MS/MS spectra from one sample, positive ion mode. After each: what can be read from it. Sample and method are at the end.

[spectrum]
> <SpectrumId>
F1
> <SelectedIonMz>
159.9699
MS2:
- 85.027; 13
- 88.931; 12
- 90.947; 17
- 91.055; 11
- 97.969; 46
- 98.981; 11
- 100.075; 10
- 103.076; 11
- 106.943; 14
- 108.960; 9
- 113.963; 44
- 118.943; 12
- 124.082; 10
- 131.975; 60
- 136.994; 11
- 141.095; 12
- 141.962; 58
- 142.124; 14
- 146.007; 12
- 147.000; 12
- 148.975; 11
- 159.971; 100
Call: Ion formula probably C4H2NO4S+. A better scan would help confirm this. It comes off at 33 s.

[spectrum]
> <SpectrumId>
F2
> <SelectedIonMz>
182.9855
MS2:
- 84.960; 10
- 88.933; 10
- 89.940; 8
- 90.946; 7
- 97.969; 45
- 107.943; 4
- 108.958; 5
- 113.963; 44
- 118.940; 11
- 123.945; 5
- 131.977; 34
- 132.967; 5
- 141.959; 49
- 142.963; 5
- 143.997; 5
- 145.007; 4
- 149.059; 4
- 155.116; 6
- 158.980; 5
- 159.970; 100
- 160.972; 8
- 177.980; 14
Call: Reads as inorganic or metal-containing ion. (p = 0.80). It comes off at 39 s.

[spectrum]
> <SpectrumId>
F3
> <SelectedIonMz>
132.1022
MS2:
- 76.028; 4
- 77.007; 7
- 85.964; 5
- 86.097; 100 C5H12N+
- 87.096; 5
- 88.953; 5
- 89.013; 6
- 97.033; 5
- 97.990; 5
- 98.017; 8
- 103.040; 5
- 110.906; 6
- 113.054; 6
- 113.961; 6
- 132.105; 25
Call: Likely formula C6H13NO2 ([M+H]+, ion C6H14NO2+). (p = 0.84). It comes off at 40 s.
Ranked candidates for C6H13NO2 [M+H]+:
  Leucine, CC(C)CC(N)C(=O)O (11%)
  Isoleucine, CCC(C)C(N)C(=O)O (5%)
  none of these (84%)

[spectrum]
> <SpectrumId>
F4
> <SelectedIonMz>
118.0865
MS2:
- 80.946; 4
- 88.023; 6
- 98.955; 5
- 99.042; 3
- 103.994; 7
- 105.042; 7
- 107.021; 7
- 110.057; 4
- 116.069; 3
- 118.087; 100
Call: Ion formula probably C5H12NO2+. It comes off at 41 s.

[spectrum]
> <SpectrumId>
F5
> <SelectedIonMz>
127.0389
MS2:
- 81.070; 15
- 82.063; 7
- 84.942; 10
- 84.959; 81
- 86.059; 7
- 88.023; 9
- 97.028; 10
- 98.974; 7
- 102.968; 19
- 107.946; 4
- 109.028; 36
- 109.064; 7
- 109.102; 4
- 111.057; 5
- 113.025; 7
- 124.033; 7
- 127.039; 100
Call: Ion formula probably C6H7O3+. A better scan would help confirm this. It comes off at 46 s.

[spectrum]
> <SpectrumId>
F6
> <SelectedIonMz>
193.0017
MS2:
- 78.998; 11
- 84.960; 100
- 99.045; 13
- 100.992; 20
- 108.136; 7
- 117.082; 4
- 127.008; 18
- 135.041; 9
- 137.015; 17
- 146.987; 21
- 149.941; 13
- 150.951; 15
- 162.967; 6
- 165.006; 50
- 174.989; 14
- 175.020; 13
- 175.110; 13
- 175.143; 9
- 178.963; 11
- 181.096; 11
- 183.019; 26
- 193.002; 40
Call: Mass differences fit CO to 165.006. No formula scored well. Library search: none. It comes off at 47 s.

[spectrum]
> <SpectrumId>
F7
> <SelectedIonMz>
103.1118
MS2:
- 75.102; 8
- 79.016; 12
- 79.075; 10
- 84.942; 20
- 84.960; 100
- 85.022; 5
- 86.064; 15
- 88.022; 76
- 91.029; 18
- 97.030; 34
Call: Likely formula C6H14O ([M+H]+, ion C6H15O+). Some main peaks are unassigned, so the spectrum may be mixed. It comes off at 55 s.

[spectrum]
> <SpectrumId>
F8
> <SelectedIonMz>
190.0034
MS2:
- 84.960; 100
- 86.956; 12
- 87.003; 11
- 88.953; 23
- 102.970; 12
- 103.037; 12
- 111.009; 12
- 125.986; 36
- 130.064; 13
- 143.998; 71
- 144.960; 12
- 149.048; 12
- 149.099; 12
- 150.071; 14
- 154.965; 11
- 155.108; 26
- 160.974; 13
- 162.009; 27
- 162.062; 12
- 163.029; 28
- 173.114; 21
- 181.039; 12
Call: Mass differences fit CO to 162.009, CH2O2 to 143.998. No formula scored well. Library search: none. It comes off at 56 s.

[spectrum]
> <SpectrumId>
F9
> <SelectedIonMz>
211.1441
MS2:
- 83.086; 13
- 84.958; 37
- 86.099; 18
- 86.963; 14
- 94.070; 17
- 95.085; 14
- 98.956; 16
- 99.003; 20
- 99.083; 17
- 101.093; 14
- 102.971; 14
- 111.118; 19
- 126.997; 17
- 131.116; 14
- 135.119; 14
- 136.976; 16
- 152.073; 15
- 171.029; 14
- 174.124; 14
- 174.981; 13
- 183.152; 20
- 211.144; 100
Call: Ion formula probably C11H19N2O2+. A better scan would help confirm this. Some main peaks are unassigned, so the spectrum may be mixed. It comes off at 57 s.

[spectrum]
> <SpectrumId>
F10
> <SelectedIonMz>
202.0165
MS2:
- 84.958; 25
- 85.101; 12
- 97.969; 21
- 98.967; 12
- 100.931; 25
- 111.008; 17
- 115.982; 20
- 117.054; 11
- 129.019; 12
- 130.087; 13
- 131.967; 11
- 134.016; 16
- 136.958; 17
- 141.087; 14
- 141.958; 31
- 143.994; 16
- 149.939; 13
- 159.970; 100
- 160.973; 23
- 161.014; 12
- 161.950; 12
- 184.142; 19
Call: Mass differences fit C3H6 to 159.970. Small ions: 129.019 C5H5O4+, 111.008 C5H3O3+. No formula scored well. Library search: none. It comes off at 58 s.

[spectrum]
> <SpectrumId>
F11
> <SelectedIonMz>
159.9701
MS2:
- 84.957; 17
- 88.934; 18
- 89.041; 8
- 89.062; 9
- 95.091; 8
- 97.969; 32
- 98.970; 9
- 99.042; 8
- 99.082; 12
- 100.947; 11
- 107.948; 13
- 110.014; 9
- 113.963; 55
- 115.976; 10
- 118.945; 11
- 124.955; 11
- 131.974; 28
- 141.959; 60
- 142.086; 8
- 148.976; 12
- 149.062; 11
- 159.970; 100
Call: Ion formula probably C4H2NO4S+. A better scan would help confirm this. It comes off at 68 s.

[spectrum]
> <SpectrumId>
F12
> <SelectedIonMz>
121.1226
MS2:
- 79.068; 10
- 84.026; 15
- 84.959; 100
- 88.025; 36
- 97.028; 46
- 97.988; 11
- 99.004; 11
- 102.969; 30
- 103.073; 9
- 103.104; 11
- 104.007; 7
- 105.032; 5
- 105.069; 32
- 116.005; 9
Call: Composition C6H17O2+; not identified further. This ion alone may not settle the call. Some main peaks are unassigned, so the spectrum may be mixed. It comes off at 69 s.

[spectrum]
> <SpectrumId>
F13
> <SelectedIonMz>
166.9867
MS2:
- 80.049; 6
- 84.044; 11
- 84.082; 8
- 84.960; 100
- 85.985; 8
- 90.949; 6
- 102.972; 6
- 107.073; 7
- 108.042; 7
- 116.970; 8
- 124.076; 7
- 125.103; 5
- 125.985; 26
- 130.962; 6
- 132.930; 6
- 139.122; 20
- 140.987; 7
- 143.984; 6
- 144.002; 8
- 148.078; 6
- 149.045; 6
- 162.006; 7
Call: Reads as inorganic or metal-containing ion. A better scan would help confirm this. (p = 0.74). It comes off at 71 s.

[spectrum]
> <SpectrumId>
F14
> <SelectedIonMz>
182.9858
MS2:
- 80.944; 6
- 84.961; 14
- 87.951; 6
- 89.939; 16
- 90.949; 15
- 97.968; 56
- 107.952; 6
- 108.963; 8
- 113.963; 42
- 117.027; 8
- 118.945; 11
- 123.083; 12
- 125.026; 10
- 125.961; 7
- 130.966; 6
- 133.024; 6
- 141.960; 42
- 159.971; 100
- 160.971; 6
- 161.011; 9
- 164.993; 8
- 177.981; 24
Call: Reads as inorganic or metal-containing ion. (p = 0.65). It comes off at 74 s.

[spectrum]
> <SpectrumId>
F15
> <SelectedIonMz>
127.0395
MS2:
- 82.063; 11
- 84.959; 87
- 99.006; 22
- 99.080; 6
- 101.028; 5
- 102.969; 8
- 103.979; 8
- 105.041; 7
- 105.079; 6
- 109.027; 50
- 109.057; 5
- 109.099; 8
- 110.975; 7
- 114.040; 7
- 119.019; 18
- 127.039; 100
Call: Ion formula probably C6H7O3+. A better scan would help confirm this. It comes off at 81 s.

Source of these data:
Instrument: maXis
Run type: blank
Title: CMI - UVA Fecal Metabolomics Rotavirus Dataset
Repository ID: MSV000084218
